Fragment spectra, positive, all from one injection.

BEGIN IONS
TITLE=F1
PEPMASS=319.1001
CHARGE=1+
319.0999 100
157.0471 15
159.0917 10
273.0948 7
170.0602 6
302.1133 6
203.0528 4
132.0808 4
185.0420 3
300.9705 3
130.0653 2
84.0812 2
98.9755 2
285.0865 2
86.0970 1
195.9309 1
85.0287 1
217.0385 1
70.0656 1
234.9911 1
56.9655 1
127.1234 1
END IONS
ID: Losses from the precursor: CH2O2 to 273.0948, C6H10O5 to 157.0471. Fragments with one fitting formula: 86.0970 C5H12N+, 85.0287 C4H5O2+, 84.0812 C5H10N+, 70.0656 C4H8N+. No formula scored well. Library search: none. RT = 5.0 min Energy setting: 40.

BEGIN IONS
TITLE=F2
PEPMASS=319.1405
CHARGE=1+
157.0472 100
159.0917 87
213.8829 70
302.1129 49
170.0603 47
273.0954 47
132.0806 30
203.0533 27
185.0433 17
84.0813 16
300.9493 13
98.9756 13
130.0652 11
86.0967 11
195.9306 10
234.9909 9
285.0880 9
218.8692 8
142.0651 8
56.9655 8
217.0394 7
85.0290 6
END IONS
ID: Composition C15H19N4O4+; not identified further. The spectrum may be mixed. RT = 5.0 min Energy setting: 40.

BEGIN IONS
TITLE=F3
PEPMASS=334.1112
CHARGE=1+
202.0702 100 C7H9N5NaO+
334.1144 92 precursor
203.0730 4
288.1137 3
85.0288 3
84.0813 3
317.0315 3
173.1292 2
70.0657 2
234.9899 2
69.0341 2
98.9757 2
86.0969 2
73.0291 2
172.0663 2
178.0435 2
56.0501 1
252.0574 1
127.0392 1
51.0022 1
END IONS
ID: [M+Na]+ of C12H17N5O5; a weak lead is N2,N2-Dimethylguanosine, CN(C)c1nc2c(ncn2C2OC(CO)C(O)C2O)c(=O)[nH]1 or something close to it. Likely class: Purine nucleosides. Estimated probability 0.53. RT = 5.0 min Energy setting: 40.
Chance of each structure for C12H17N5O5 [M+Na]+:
N2,N2-Dimethylguanosine, CN(C)c1nc2c(ncn2C2OC(CO)C(O)C2O)c(=O)[nH]1, p=0.37
not listed, p=0.63

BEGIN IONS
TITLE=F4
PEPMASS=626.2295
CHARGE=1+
217.1584 100 C15H21O+
127.0392 34 C6H7O3+
103.0394 33 C4H7O3+
145.0497 30 C6H9O4+
85.0288 20 C4H5O2+
307.1003 19 C22H13NO+•
289.0908 19
163.0607 18 C6H11O5+
99.0442 17 C5H7O2+
300.9486 17
97.0288 16 C5H5O2+
300.9826 15
338.3625 13
137.9406 12
109.0291 11 C6H5O2+
END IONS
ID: Tentative composition C25H40NO17+. Estimated probability 0.80. RT = 5.0 min Energy setting: 40.

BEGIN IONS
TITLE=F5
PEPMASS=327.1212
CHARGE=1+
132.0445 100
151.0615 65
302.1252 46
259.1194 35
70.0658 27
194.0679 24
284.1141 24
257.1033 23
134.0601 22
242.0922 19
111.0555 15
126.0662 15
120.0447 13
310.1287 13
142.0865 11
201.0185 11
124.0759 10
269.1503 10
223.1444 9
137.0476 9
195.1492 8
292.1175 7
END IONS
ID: Fragments with one fitting formula: 142.0865 C7H12NO2+, 126.0662 C5H8N3O+, 124.0759 C7H10NO+, 111.0555 C5H7N2O+, 70.0658 C4H8N+. No formula scored well. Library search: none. The spectrum may be mixed. RT = 5.0 min Energy setting: 40.

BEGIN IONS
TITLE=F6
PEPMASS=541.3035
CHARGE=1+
541.3030 100 precursor
163.0390 46 C9H7O3+
112.1124 44 C7H14N+
129.1387 35 C7H17N2+
216.1918 34
177.0549 30 C10H9O3+
145.0285 27 C9H5O2+
234.1124 22 C13H16NO3+
84.0812 17 C5H10N+
300.9667 15
155.1180 14 C8H15N2O+
216.2175 12
305.1866 12 C17H25N2O3+
70.0659 8 C4H8N+
98.0967 8 C6H12N+
220.0983 7 C12H14NO3+
166.0723 6 C5H12NO5+
234.9913 6
463.1581 6
110.0971 5 C7H12N+
391.2335 5 C20H31N4O4+
END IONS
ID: [M+H]+ of C29H40N4O6; a weak lead is COc1cc(C=CC(=O)N(CCCNCCCCNCCCN)C(=O)C=Cc2ccc(O)c(O)c2)ccc1O or something close to it. Estimated probability 0.52. RT = 5.0 min Energy setting: 40.
Chance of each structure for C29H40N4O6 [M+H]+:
COc1cc(C=CC(=O)N(CCCNCCCCNCCCN)C(=O)C=Cc2ccc(O)c(O)c2)ccc1O, p=0.35
COc1cc(C=CC(=O)NCCCNCCCCNCCCNC(=O)C=Cc2ccc(O)c(O)c2)ccc1O (in silico), p=0.04
not listed, p=0.61

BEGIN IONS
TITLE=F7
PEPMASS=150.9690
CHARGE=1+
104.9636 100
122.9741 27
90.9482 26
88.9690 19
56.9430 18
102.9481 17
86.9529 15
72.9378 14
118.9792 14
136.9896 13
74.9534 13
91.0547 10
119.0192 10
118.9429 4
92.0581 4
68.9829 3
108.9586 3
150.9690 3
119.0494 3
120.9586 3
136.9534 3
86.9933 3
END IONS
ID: Reads as inorganic or metal-containing ion. Estimated probability 0.80. The spectrum may be mixed. RT = 5.0 min Energy setting: 40.

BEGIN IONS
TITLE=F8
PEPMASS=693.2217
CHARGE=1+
693.2214 100 precursor
365.1047 11
347.0952 7 C12H20NaO10+
509.1468 6 C18H30NaO15+
300.9635 5
201.0362 4
407.1135 4
493.1517 3
363.0899 3 C12H20NaO11+
421.1324 3 C15H26NaO12+
389.3786 3
288.1620 3
242.7317 3
77.0213 3
85.0957 2
END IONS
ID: Tentative composition C27H42NaO19+. A better scan would help confirm this. Estimated probability 0.69. RT = 5.0 min Energy setting: 40.

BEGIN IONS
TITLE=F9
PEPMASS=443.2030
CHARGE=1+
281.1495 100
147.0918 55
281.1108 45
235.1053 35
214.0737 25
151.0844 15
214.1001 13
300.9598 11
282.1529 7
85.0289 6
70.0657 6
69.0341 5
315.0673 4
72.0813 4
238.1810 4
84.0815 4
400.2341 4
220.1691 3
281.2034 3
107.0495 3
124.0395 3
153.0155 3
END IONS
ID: Fragments with one fitting formula: 147.0918 C9H11N2+, 85.0289 C4H5O2+, 70.0657 C4H8N+. Candidate ion formulas, none certain: C20H31N2O9+ (score 0.19, explains 83%). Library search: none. The spectrum may be mixed. RT = 5.0 min Energy setting: 40.

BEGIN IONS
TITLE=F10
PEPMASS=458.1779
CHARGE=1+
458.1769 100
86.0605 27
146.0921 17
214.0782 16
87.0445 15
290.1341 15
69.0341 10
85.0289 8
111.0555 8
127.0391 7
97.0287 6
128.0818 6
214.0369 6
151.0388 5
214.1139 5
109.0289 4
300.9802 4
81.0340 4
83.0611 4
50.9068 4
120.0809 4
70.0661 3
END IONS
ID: Fragments with one fitting formula: 146.0921 C5H12N3O2+, 128.0818 C5H10N3O+, 120.0809 C8H10N+, 111.0555 C5H7N2O+, 109.0289 C6H5O2+, 97.0287 C5H5O2+, 87.0445 C4H7O2+, 86.0605 C4H8NO+, 85.0289 C4H5O2+, 83.0611 C4H7N2+, 81.0340 C5H5O+, 69.0341 C4H5O+. Candidate ion formulas, none certain: C20H24N7O6+ (score 0.32, explains 89%); C20H32N3O5S2+ (score 0.24, explains 93%). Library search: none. RT = 5.0 min Energy setting: 40.

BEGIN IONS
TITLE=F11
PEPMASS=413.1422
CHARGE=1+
413.1425 100 precursor
300.9665 9
70.0658 3 C4H8N+
137.0459 2 C5H5N4O+
84.0811 2 C5H10N+
163.0392 2 C9H7O3+
181.0503 2 C9H9O4+
136.0600 2 C4H10NO4+
147.0445 1 C9H7O2+
301.1428 1 C14H17N6O2+
79.9417 1
57.9593 1
184.0759 1 C12H10NO+
85.0290 1 C4H5O2+
END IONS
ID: Tentative composition C15H21N6O8+. A better scan would help confirm this. Estimated probability 0.73. RT = 5.0 min Energy setting: 40.

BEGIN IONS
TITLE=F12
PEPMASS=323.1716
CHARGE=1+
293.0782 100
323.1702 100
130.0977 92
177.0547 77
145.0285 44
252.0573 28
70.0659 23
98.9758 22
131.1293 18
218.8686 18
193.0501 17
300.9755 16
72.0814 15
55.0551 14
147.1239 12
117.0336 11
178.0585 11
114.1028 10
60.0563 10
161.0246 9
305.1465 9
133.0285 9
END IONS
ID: Fragments with one fitting formula: 147.1239 C5H15N4O+, 131.1293 C5H15N4+, 130.0977 C5H12N3O+, 114.1028 C5H12N3+, 72.0814 C4H10N+, 70.0659 C4H8N+, 55.0551 C4H7+. No formula scored well. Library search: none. RT = 5.1 min Energy setting: 40.

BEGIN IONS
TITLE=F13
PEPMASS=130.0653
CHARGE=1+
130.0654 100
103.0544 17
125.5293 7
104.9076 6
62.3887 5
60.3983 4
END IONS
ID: Composition C9H8N+; not identified further. A better scan would help confirm this. RT = 5.1 min Energy setting: 40.

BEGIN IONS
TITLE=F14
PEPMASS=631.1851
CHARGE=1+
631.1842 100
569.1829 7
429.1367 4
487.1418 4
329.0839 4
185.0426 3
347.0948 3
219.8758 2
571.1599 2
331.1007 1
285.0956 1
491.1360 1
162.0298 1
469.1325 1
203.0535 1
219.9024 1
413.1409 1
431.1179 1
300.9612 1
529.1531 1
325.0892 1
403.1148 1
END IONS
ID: Losses from the precursor: C6H10O5 to 469.1325. No formula scored well. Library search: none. RT = 5.1 min Energy setting: 40.

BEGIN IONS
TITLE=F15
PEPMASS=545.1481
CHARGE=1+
545.1496 100 precursor
347.0951 48 C12H20NaO10+
300.9579 10
369.1128 5
70.0656 4
221.0403 3
98.9749 3
203.0510 3
383.1150 3
158.9969 3
116.9856 3
50.0292 2
END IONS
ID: Ion C21H30NaO15+, likely [M+Na]+ of C21H30O15; structure open. A better scan would help confirm this. Estimated probability 0.91. RT = 5.1 min Energy setting: 40.
Chance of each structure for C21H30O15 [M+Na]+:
COc1cc(C(=O)O)cc(OC)c1OC1OC(COC2OC(CO)C(O)C(O)C2O)C(O)C(O)C1O (in silico), p=0.10
COc1cc(C(=O)OC2OC(COC3OC(CO)C(O)C(O)C3O)C(O)C(O)C2O)cc(OC)c1O (in silico), p=0.03
not listed, p=0.87

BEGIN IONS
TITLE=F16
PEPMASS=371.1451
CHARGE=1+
164.0706 100 C9H10NO2+
182.0816 61 C9H12NO3+
136.0758 50 C8H10NO+
353.1345 26 C16H21N2O7+
336.1080 24 C16H18NO7+
214.9802 22
238.1806 20
214.9407 19
70.0656 18 C4H8N+
318.0965 16
220.1706 15 C14H22NO+
256.1914 14
177.0545 13 C10H9O3+
121.0283 11 C7H5O2+
136.0630 10 C7H8N2O+•
85.0290 10 C4H5O2+
84.0810 9 C5H10N+
192.0661 9 C10H10NO3+
258.0770 8 C14H12NO4+
137.0237 8 C7H5O3+
335.1213 8
214.9071 8
END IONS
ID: Tentative composition C16H23N2O8+. Estimated probability 0.78. RT = 5.1 min Energy setting: 40.

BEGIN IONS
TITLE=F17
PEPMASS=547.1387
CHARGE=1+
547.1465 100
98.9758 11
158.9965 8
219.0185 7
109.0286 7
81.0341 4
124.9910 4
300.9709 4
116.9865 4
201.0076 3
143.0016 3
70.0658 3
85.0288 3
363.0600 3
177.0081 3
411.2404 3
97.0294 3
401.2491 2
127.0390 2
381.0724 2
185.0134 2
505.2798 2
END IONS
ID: Fragments with one fitting formula: 109.0286 C6H5O2+, 97.0294 C5H5O2+, 85.0288 C4H5O2+, 81.0341 C5H5O+, 70.0658 C4H8N+. No formula scored well. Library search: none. RT = 5.1 min Energy setting: 40.

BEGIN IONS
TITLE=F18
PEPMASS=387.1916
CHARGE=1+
387.1932 100 precursor
162.0550 81 C9H8NO2+
60.0815 35 C3H10N+
121.0650 24 C8H9O+
107.0495 24 C7H7O+
136.0758 17 C8H10NO+
222.0763 15 C11H12NO4+
147.0441 13 C9H7O2+
119.0494 12 C8H7O+
208.0605 10 C10H10NO4+
328.1182 8 C18H18NO5+
148.0758 8 C9H10NO+
91.0547 6 C7H7+
123.0442 5 C7H7O2+
300.1235 5 C17H18NO4+
237.0911 4 C16H13O2+
144.0447 4 C9H6NO+
286.1071 4 C16H16NO4+
176.0705 3
163.0587 3
254.1181 3
216.8227 3
END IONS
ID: Ion C21H27N2O5+, likely [M]+ of C21H27N2O5; structure open. Likely class: Carboxylic acids and derivatives. Estimated probability 0.90. RT = 5.2 min Energy setting: 40.
Chance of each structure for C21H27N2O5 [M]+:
C[N+](C)(C)C(Cc1ccc(O)cc1)C(=O)NC(Cc1ccc(O)cc1)C(=O)O (in silico), p=0.22
not listed, p=0.78

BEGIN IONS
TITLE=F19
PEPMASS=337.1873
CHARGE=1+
337.1866 100 precursor
207.0654 77 C11H11O4+
175.0391 47 C10H7O3+
147.0441 23 C9H7O2+
119.0494 19 C8H7O+
114.1029 12 C5H12N3+
177.0547 9 C10H9O3+
72.0815 8 C4H10N+
131.1291 7 C5H15N4+
91.0548 7 C7H7+
70.0658 6 C4H8N+
320.1597 6
208.0688 5
145.0285 5 C9H5O2+
112.0872 3 C5H10N3+
60.0564 3
218.8687 3
176.0425 3
215.9272 2
278.1381 2
215.9539 2
157.1080 2
END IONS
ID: Tentatively Sinapoylagmatine, COc1cc(C=CC(=O)NCCCCN=C(N)N)cc(OC)c1O (C16H24N4O4, [M+H]+). Likely class: Cinnamic acids and derivatives. Estimated probability 0.64. RT = 5.2 min Energy setting: 40.
Chance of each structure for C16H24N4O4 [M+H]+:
Sinapoylagmatine, COc1cc(C=CC(=O)NCCCCN=C(N)N)cc(OC)c1O, p=0.64
not listed, p=0.36

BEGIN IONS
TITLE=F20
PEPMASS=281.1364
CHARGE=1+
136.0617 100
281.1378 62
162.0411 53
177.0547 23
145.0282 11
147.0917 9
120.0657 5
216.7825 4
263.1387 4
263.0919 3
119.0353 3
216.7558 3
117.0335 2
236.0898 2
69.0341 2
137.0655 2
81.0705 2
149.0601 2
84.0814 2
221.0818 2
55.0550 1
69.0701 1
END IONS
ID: Fragments with one fitting formula: 147.0917 C9H11N2+, 120.0657 C4H10NO3+. Candidate ion formulas, none certain: C11H17N6O3+ (score 0.11, explains 78%). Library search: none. The spectrum may be mixed. RT = 5.2 min Energy setting: 40.

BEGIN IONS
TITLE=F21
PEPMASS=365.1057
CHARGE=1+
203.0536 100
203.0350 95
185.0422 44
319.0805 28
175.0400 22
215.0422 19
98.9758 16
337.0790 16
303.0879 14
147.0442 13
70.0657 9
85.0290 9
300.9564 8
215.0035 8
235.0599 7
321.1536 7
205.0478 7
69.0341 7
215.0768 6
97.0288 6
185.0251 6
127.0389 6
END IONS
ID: Composition C14H21O11+; not identified further. Possibly formed in the source. The spectrum may be mixed. RT = 5.2 min Energy setting: 40.

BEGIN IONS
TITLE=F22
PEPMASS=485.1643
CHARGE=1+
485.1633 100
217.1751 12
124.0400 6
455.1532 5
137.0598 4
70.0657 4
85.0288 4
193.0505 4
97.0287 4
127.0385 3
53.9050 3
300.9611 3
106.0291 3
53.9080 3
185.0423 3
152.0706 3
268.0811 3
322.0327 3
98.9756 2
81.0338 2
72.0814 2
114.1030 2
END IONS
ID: Fragments with one fitting formula: 124.0400 C6H6NO2+, 114.1030 C5H12N3+, 97.0287 C5H5O2+, 85.0288 C4H5O2+, 81.0338 C5H5O+, 72.0814 C4H10N+, 70.0657 C4H8N+. No formula scored well. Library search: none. RT = 5.2 min Energy setting: 40.

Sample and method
Organism: Triticum aestivum
Acquired on: Thermo Q Exactive HF-X Orbitrap
Material: grain
Extract: 80% methanol
Method: positive polarity, C18
Strain: Zhengmai 7698
Sample: sample source: wheat grains; chromatography: Reversed phase; Thermo Hypersil GOLD C18 (100 x 2.1mm, 1.9um)
Dataset: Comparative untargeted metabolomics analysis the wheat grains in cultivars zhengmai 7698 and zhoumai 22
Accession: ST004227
